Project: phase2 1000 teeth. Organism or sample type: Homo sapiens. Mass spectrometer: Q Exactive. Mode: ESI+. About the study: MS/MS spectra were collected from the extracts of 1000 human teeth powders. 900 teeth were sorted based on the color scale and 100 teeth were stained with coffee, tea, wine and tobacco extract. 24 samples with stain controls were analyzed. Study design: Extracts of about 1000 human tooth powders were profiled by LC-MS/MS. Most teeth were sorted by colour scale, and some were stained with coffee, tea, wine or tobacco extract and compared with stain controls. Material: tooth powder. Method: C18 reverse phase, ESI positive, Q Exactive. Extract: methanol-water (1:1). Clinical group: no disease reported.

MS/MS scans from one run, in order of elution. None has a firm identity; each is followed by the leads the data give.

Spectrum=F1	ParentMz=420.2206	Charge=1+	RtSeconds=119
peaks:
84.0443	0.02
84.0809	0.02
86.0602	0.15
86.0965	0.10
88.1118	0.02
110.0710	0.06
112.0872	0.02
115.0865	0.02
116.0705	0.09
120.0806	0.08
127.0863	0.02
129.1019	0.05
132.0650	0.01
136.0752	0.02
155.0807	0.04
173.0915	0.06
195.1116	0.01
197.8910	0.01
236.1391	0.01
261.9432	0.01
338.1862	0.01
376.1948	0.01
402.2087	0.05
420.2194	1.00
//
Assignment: Low-mass fragments fit 173.0915 C7H13N2O3+, 132.0650 C5H10NO3+, 129.1019 C6H13N2O+, 127.0863 C6H11N2O+, 120.0806 C8H10N+, 116.0705 C5H10NO2+, 115.0865 C5H11N2O+, 110.0710 C5H8N3+, 88.1118 C5H14N+, 86.0965 C5H12N+, 86.0602 C4H8NO+, 84.0809 C5H10N+, 84.0443 C4H6NO+. Commonly read as 120.0806 (phenylalanine immonium), 110.0710 (histidine immonium), 86.0965 (leucine or isoleucine immonium), though other structures fit.

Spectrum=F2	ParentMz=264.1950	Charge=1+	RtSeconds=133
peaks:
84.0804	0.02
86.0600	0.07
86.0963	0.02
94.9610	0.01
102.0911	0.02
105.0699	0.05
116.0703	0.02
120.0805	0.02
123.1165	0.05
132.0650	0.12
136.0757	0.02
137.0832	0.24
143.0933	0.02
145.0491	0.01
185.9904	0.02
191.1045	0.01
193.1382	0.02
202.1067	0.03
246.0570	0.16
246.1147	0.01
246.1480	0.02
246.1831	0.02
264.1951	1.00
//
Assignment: Ion formula probably C16H26NO2+.
Assigned peaks: 84.0804 = C5H10N+ (C11H16O2 lost) | 86.0600 = C4H8NO+ (C12H18O lost) | 86.0963 = C5H12N+ (C11H14O2 lost) | 102.0911 = C5H12NO+ (C11H14O lost) | 105.0699 = C8H9+ (C8H17NO2 lost) | 116.0703 = C5H10NO2+ (C11H16 lost) | 120.0805 = C8H10N+ (C8H16O2 lost) | 123.1165 = C9H15+ (C7H11NO2 lost) | 136.0757 = C8H10NO+ (C8H16O lost) | 137.0832 = C8H11NO+• | 264.1951 = precursor

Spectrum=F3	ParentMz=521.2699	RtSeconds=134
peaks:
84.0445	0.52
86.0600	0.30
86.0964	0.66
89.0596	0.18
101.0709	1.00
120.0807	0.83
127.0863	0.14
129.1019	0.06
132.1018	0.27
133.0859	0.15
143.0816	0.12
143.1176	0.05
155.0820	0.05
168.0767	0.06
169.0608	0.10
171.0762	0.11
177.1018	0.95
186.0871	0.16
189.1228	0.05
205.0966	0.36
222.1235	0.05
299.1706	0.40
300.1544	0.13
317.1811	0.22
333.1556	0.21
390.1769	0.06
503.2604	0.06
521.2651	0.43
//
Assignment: Tentatively CC(C)CC(NC(=O)C(Cc1ccccc1)NC(=O)CNC(=O)C(CCC(N)=O)NC(=O)CN)C(=O)O or a related isomer (C24H36N6O7, [M+H]+). Likely class: Polypeptides.
Assigned peaks: 84.0445 = C4H6NO+ | 86.0600 = C4H8NO+ | 86.0964 = C5H12N+ | 101.0709 = C4H9N2O+ | 120.0807 = C8H10N+ | 127.0863 = C6H11N2O+ | 129.1019 = C6H13N2O+ | 132.1018 = C6H14NO2+ | 143.0816 = C6H11N2O2+ | 143.1176 = C7H15N2O+ | 155.0820 = C7H11N2O2+ | 168.0767 = C7H10N3O2+ | 169.0608 = C7H9N2O3+ | 171.0762 = C7H11N2O3+ | 177.1018 = C10H13N2O+ | 186.0871 = C7H12N3O3+ | 189.1228 = C8H17N2O3+ | 205.0966 = C11H13N2O2+ | 222.1235 = C11H16N3O2+ | 299.1706 = C13H23N4O4+ | 300.1544 = C13H22N3O5+ | 317.1811 = C13H25N4O5+ | 333.1556 = C16H21N4O4+ (C8H16N2O3 lost) | 390.1769 = C18H24N5O5+ (C6H13NO2 lost) | 503.2604 = C24H35N6O6+ (H2O lost) | 521.2651 = precursor

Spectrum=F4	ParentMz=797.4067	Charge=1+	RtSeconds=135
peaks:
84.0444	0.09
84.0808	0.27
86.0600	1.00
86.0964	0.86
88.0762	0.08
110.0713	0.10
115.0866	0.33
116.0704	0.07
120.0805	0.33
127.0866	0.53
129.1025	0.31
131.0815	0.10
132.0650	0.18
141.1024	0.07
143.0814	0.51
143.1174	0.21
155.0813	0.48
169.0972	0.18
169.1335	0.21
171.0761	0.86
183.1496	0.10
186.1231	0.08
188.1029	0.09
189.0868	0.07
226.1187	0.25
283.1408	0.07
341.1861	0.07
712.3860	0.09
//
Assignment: Low-mass fragments fit 171.0761 C7H11N2O3+, 169.1335 C9H17N2O+, 169.0972 C8H13N2O2+, 155.0813 C7H11N2O2+, 143.0814 C6H11N2O2+, 141.1024 C7H13N2O+, 132.0650 C5H10NO3+, 131.0815 C5H11N2O2+, 129.1025 C6H13N2O+, 127.0866 C6H11N2O+, 120.0805 C8H10N+, 116.0704 C5H10NO2+, 115.0866 C5H11N2O+, 110.0713 C5H8N3+, 88.0762 C4H10NO+, 86.0964 C5H12N+, 86.0600 C4H8NO+, 84.0808 C5H10N+, 84.0444 C4H6NO+. Commonly read as 120.0805 (phenylalanine immonium), 86.0964 (leucine or isoleucine immonium), 84.0808 (lysine or pipecolate immonium), though other structures fit.

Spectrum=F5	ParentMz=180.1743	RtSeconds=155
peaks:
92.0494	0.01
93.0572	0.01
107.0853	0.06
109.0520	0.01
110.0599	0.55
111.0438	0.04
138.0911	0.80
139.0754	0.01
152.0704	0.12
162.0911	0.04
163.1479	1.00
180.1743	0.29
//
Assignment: Composition C12H22N+; not identified further.

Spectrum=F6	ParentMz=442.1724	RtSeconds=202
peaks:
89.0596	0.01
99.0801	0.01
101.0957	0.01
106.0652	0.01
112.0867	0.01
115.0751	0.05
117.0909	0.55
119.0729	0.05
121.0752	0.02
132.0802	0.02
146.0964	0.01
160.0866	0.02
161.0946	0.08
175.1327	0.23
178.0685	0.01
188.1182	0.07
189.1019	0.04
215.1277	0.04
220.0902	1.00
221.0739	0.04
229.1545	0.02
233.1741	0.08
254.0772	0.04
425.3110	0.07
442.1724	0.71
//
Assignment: Low-mass fragments fit 117.0909 C6H13O2+, 115.0751 C6H11O2+.

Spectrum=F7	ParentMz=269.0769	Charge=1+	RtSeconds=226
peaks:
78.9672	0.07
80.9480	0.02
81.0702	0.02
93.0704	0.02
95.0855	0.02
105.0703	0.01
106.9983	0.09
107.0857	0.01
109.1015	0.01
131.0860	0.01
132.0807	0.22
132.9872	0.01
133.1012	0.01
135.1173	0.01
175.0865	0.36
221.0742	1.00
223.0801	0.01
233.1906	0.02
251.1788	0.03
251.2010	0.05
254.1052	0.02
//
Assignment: Losses from the precursor: CH4S to 221.0742. Candidate ion formulas, none certain: C12H17N2OS2+, score 0.67. Top candidate: [M+H]+ of C12H16N2OS2. Under C12H17N2OS2+: fragments: 221.0742 C11H13N2OS+, 175.0865 C10H11N2O+, 132.0807 C9H10N+, 106.9983 C3H7S2+, 78.9672 CH3S2+.

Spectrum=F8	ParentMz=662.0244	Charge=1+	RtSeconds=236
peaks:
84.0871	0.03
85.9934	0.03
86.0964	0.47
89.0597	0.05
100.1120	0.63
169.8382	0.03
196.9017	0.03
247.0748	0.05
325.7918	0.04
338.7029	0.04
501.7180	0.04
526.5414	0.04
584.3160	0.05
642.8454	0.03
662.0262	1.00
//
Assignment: Low-mass fragments fit 100.1120 C6H14N+, 89.0597 C4H9O2+, 86.0964 C5H12N+. Commonly read as 86.0964 (leucine or isoleucine immonium), though other structures fit. Candidate ion formulas, none certain: C26H16NO20+, score 0.22.

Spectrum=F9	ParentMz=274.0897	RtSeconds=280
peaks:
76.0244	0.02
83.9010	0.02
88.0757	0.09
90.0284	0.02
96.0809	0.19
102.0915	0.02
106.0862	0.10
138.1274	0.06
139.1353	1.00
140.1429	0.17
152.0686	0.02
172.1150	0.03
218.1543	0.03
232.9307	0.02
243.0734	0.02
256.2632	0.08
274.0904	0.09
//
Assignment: Low-mass fragments fit 106.0862 C4H12NO2+, 96.0809 C6H10N+, 88.0757 C4H10NO+. Candidate ion formulas, none certain: C9H17NNaO7+, score 0.11.

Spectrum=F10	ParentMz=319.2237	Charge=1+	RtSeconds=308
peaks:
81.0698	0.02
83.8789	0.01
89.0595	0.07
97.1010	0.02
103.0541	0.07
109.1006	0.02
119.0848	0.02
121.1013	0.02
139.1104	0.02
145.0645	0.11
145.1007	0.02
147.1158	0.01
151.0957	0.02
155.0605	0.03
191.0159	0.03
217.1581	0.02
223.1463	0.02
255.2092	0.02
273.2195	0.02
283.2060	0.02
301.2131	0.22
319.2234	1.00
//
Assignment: Probably FA 18:2;O, C18H32O3, as [M+Na]+.
Assigned peaks: 81.0698 = C6H9+ | 97.1010 = C7H13+ | 103.0541 = C8H7+ | 109.1006 = C8H13+ | 119.0848 = C9H11+ | 121.1013 = C9H13+ (C9H19NaO3 lost) | 145.1007 = C11H13+ (C7H19NaO3 lost) | 147.1158 = C11H15+ (C7H17NaO3 lost) | 217.1581 = C15H21O+ (C3H11NaO2 lost) | 273.2195 = C17H30NaO+ (CH2O2 lost) | 301.2131 = C18H30NaO2+ (H2O lost) | 319.2234 = precursor

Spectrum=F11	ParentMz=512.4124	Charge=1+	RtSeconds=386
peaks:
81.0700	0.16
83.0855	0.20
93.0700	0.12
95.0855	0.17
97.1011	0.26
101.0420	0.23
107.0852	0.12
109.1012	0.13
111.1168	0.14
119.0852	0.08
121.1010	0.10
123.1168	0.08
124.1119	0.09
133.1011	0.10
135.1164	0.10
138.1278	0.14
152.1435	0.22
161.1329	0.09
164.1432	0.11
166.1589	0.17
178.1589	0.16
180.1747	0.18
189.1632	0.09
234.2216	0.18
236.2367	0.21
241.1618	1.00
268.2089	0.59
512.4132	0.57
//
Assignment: Ion formula probably C30H58NO3S+.
Assigned peaks: 81.0700 = C6H9+ | 83.0855 = C6H11+ | 93.0700 = C7H9+ | 95.0855 = C7H11+ | 97.1011 = C7H13+ | 101.0420 = C5H9S+ | 107.0852 = C8H11+ | 109.1012 = C8H13+ | 111.1168 = C8H15+ | 119.0852 = C9H11+ | 121.1010 = C9H13+ | 123.1168 = C9H15+ | 124.1119 = C8H14N+ | 133.1011 = C10H13+ | 135.1164 = C10H15+ | 138.1278 = C9H16N+ | 152.1435 = C10H18N+ | 161.1329 = C12H17+ | 164.1432 = C11H18N+ | 166.1589 = C11H20N+ | 178.1589 = C12H20N+ | 180.1747 = C12H22N+ | 189.1632 = C14H21+ | 234.2216 = C16H28N+ | 236.2367 = C16H30N+ | 241.1618 = C14H25OS+ | 268.2089 = C16H30NS+ | 512.4132 = precursor

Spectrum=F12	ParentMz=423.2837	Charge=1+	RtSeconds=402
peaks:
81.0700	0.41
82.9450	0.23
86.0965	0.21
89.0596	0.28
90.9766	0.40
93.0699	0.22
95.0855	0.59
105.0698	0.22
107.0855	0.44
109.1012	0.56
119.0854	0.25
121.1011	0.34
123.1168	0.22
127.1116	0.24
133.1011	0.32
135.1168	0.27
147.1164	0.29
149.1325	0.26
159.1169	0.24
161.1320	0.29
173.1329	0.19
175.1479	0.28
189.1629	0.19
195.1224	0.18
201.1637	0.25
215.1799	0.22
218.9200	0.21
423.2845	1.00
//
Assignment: Low-mass fragments fit 173.1329 C13H17+, 161.1320 C12H17+, 159.1169 C12H15+, 149.1325 C11H17+, 147.1164 C11H15+, 135.1168 C10H15+, 133.1011 C10H13+, 127.1116 C8H15O+, 123.1168 C9H15+, 121.1011 C9H13+, 119.0854 C9H11+, 109.1012 C8H13+, 107.0855 C8H11+, 105.0698 C8H9+, 95.0855 C7H11+, 93.0699 C7H9+, 89.0596 C4H9O2+, 86.0965 C5H12N+, 81.0700 C6H9+. Commonly read as 89.0596 (polyethylene glycol unit), 86.0965 (leucine or isoleucine immonium), though other structures fit. Candidate ion formulas, none certain: C23H39N2O5+, score 0.45.

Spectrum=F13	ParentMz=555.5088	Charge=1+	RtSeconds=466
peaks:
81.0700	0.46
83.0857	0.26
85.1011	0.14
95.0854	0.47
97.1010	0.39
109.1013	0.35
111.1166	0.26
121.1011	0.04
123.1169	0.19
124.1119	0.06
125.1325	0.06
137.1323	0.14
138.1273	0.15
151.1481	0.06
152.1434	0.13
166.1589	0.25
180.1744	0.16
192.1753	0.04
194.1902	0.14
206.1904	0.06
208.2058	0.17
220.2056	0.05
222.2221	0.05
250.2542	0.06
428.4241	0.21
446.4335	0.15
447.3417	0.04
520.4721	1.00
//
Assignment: Ion formula probably C33H67N2O4+.
Assigned peaks: 81.0700 = C6H9+ | 83.0857 = C6H11+ | 85.1011 = C6H13+ | 95.0854 = C7H11+ | 97.1010 = C7H13+ | 109.1013 = C8H13+ | 111.1166 = C8H15+ | 123.1169 = C9H15+ | 124.1119 = C8H14N+ | 125.1325 = C9H17+ | 137.1323 = C10H17+ | 138.1273 = C9H16N+ | 151.1481 = C11H19+ | 152.1434 = C10H18N+ | 166.1589 = C11H20N+ | 180.1744 = C12H22N+ | 194.1902 = C13H24N+ | 206.1904 = C14H24N+ | 208.2058 = C14H26N+ | 220.2056 = C15H26N+ | 222.2221 = C15H28N+ | 428.4241 = C30H54N+ (C3H13NO4 lost) | 446.4335 = C30H56NO+ (C3H11NO3 lost) | 520.4721 = C33H62NO3+ (H2O + NH3 lost)
